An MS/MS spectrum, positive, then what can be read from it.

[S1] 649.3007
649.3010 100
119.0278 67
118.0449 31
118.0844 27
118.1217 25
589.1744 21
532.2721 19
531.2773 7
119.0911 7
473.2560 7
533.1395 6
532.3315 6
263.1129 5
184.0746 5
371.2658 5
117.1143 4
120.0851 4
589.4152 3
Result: Small ions: 118.1217 C6H16NO+, 117.1143 C4H13N4+. It comes off at 131 s.

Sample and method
Source: Mus musculus
Sample metadata: material: sciatic nerve; treatment: high-fat diet, diet reversed to control; time: 24 weeks of age; strain: C57BL/6
Title: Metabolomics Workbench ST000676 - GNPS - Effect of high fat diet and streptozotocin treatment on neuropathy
